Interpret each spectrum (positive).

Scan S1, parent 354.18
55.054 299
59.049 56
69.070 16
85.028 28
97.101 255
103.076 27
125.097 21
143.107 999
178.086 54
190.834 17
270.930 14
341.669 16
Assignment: Low-mass fragments fit 143.107 C8H15O2+, 97.101 C7H13+, 59.049 C3H7O+, 55.054 C4H7+. tR 5.0 min.

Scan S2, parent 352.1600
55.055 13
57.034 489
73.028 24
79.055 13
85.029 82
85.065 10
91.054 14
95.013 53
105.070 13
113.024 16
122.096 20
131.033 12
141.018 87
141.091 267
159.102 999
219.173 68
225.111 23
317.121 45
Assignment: Low-mass fragments fit 141.091 C8H13O2+, 95.013 C5H3O2+, 85.029 C4H5O2+, 57.034 C3H5O+. tR 4.2 min.

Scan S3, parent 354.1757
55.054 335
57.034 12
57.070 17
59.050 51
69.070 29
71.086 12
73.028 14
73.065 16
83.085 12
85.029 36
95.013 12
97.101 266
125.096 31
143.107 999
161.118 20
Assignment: Low-mass fragments fit 97.101 C7H13+, 59.050 C3H7O+, 55.054 C4H7+. tR 4.3 min.

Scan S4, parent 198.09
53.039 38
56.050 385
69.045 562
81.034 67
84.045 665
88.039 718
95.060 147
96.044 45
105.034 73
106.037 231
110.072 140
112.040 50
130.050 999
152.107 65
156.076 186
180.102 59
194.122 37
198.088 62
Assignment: Low-mass fragments fit 84.045 C4H6NO+, 81.034 C5H5O+, 56.050 C3H6N+. Commonly read as 84.045 (glutamate or glutamine fragment), though other structures fit. tR 4.6 min.

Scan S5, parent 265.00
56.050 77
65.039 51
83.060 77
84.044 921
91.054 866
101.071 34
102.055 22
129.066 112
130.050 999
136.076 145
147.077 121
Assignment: Low-mass fragments fit 65.039 C5H5+, 56.050 C3H6N+. tR 4.4 min.

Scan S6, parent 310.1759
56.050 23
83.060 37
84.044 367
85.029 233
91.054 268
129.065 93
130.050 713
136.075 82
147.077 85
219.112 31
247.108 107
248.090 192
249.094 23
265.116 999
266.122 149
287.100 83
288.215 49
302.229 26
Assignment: Low-mass fragments fit 147.077 C5H11N2O3+, 136.075 C8H10NO+, 130.050 C5H8NO3+, 129.065 C5H9N2O2+, 91.054 C7H7+, 85.029 C4H5O2+, 84.044 C4H6NO+. Commonly read as 91.054 (benzyl or tropylium), 84.044 (glutamate or glutamine fragment), though other structures fit. tR 4.4 min.

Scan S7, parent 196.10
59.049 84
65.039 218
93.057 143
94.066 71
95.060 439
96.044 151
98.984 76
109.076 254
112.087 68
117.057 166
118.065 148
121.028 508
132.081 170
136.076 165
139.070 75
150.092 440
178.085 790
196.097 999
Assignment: Low-mass fragments fit 59.049 C3H7O+. tR 4.7 min.

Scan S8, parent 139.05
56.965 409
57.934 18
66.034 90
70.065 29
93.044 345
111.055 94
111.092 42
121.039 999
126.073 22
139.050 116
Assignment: Low-mass fragments fit 121.039 C6H5N2O+, 111.055 C5H7N2O+, 93.044 C5H5N2+, 66.034 C4H4N+. tR 5.3 min.

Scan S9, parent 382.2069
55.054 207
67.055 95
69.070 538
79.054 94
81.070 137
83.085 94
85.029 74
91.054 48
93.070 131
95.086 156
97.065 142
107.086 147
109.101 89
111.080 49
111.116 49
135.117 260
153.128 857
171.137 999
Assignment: Low-mass fragments fit 153.128 C10H17O+, 135.117 C10H15+, 109.101 C8H13+, 107.086 C8H11+, 97.065 C6H9O+, 95.086 C7H11+, 93.070 C7H9+, 85.029 C4H5O2+, 83.085 C6H11+, 81.070 C6H9+, 79.054 C6H7+, 69.070 C5H9+, 67.055 C5H7+, 55.054 C4H7+. tR 4.2 min.

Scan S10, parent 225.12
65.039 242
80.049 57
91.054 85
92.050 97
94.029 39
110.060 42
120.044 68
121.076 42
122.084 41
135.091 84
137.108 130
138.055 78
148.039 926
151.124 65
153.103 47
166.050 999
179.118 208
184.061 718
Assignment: No confident match or formula. tR 4.2 min.

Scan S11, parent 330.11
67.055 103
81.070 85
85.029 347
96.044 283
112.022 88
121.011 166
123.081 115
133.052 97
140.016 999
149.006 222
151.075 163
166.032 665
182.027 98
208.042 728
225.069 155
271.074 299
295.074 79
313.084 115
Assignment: Low-mass fragments fit 123.081 C8H11O+, 96.044 C5H6NO+, 85.029 C4H5O2+, 81.070 C6H9+, 67.055 C5H7+. tR 5.1 min.

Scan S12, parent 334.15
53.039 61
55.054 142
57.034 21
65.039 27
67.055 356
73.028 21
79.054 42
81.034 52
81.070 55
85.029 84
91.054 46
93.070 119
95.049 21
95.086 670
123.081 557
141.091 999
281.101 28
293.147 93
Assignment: Low-mass fragments fit 141.091 C8H13O2+, 123.081 C8H11O+, 95.086 C7H11+, 93.070 C7H9+, 85.029 C4H5O2+, 81.070 C6H9+, 81.034 C5H5O+, 67.055 C5H7+, 55.054 C4H7+, 53.039 C4H5+. tR 4.1 min.

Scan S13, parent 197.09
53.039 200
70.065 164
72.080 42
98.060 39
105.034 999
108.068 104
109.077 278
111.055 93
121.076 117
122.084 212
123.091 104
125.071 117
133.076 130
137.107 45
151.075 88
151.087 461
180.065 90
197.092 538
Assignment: Low-mass fragments fit 133.076 C8H9N2+, 125.071 C6H9N2O+, 70.065 C4H8N+. Commonly read as 70.065 (proline immonium), though other structures fit. tR 4.5 min.

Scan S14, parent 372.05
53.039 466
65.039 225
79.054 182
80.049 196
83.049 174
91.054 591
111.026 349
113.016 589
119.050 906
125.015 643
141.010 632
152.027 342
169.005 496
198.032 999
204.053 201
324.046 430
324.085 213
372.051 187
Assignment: Low-mass fragments fit 91.054 C7H7+, 83.049 C5H7O+, 80.049 C5H6N+, 79.054 C6H7+, 65.039 C5H5+, 53.039 C4H5+. Commonly read as 91.054 (benzyl or tropylium), though other structures fit. tR 4.1 min.

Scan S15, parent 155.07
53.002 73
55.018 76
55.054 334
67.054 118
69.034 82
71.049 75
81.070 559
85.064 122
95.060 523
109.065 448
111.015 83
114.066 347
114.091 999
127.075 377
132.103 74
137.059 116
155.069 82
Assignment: Low-mass fragments fit 127.075 C7H11O2+, 114.066 C4H8N3O+, 109.065 C7H9O+, 95.060 C5H7N2+, 85.064 C5H9O+, 81.070 C6H9+, 71.049 C4H7O+, 69.034 C4H5O+, 67.054 C5H7+, 55.054 C4H7+, 55.018 C3H3O+. tR 4.5 min.

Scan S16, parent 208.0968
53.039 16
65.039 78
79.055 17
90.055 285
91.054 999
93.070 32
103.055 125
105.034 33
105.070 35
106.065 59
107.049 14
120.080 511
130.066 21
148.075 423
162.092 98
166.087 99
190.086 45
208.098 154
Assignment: Low-mass fragments fit 120.080 C8H10N+, 106.065 C7H8N+, 103.055 C8H7+, 91.054 C7H7+, 90.055 C3H8NO2+, 65.039 C5H5+. Commonly read as 120.080 (phenylalanine immonium), 91.054 (benzyl or tropylium), though other structures fit. tR 4.3 min.

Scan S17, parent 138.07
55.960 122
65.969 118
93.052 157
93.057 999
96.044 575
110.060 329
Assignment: Unknown. tR 5.6 min.

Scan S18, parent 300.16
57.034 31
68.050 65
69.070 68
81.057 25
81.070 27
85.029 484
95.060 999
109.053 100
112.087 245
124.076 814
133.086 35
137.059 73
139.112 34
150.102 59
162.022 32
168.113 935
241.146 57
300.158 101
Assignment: Low-mass fragments fit 168.113 C8H14N3O+, 124.076 C7H10NO+, 112.087 C5H10N3+, 95.060 C5H7N2+, 85.029 C4H5O2+, 69.070 C5H9+, 68.050 C4H6N+. tR 5.1 min.

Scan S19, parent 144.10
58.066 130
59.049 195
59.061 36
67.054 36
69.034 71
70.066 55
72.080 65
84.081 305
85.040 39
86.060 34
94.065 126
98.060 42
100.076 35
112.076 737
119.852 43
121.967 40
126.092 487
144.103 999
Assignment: Low-mass fragments fit 112.076 C6H10NO+, 98.060 C5H8NO+, 85.040 C3H5N2O+, 72.080 C4H10N+, 70.066 C4H8N+, 69.034 C4H5O+. tR 4.5 min.

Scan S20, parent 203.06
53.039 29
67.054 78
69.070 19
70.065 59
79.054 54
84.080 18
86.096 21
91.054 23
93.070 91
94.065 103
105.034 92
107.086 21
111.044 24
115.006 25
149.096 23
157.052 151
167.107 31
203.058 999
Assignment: Low-mass fragments fit 111.044 C6H7O2+, 94.065 C6H8N+, 93.070 C7H9+, 91.054 C7H7+, 70.065 C4H8N+, 69.070 C5H9+, 53.039 C4H5+. Commonly read as 91.054 (benzyl or tropylium), 70.065 (proline immonium), though other structures fit. tR 4.5 min.

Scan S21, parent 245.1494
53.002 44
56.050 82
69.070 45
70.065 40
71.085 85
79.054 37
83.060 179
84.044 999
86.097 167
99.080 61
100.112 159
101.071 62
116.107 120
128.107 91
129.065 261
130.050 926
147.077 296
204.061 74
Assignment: Low-mass fragments fit 147.077 C5H11N2O3+, 130.050 C5H8NO3+, 128.107 C7H14NO+, 116.107 C6H14NO+, 101.071 C4H9N2O+, 100.112 C6H14N+, 99.080 C6H11O+, 86.097 C5H12N+, 84.044 C4H6NO+, 83.060 C4H7N2+, 71.085 C5H11+, 56.050 C3H6N+. Commonly read as 86.097 (leucine or isoleucine immonium), 84.044 (glutamate or glutamine fragment), though other structures fit. tR 4.3 min.

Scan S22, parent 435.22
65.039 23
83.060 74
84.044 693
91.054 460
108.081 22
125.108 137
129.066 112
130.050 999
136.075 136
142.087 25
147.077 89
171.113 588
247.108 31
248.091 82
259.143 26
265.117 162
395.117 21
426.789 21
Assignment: Low-mass fragments fit 171.113 C8H15N2O2+, 147.077 C5H11N2O3+, 130.050 C5H8NO3+, 129.066 C5H9N2O2+, 125.108 C7H13N2+, 91.054 C7H7+, 84.044 C4H6NO+, 83.060 C4H7N2+. Commonly read as 91.054 (benzyl or tropylium), 84.044 (glutamate or glutamine fragment), though other structures fit. tR 4.4 min.

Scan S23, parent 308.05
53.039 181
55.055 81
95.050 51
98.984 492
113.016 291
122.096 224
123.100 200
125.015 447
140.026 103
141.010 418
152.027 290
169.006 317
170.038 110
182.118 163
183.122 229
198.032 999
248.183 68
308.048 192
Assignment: Low-mass fragments fit 95.050 C6H7O+, 53.039 C4H5+. tR 4.1 min.

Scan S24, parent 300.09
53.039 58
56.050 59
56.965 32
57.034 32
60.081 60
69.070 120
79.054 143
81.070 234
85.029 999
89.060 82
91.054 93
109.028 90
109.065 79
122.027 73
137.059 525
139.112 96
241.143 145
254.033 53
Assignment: Low-mass fragments fit 109.065 C7H9O+, 91.054 C7H7+, 89.060 C4H9O2+, 85.029 C4H5O2+, 81.070 C6H9+, 79.054 C6H7+, 69.070 C5H9+, 60.081 C3H10N+, 56.050 C3H6N+, 53.039 C4H5+. Commonly read as 85.029 (the acylcarnitine marker), though other structures fit. tR 4.6 min.

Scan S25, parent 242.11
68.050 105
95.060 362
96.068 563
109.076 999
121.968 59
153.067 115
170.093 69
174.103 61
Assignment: Low-mass fragments fit 68.050 C4H6N+. tR 5.2 min.

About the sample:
Source: Homo sapiens
Acquired on: Q Exactive
Study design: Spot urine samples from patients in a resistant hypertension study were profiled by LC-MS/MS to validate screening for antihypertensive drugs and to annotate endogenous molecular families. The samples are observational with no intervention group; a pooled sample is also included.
Method: pHILIC, Q Exactive, positive mode MS/MS
Clinical group: resistant hypertension patients
Material: urine
Extract: chloroform/methanol/water (1:3:1)
Smoking: ExSmoker
Dataset: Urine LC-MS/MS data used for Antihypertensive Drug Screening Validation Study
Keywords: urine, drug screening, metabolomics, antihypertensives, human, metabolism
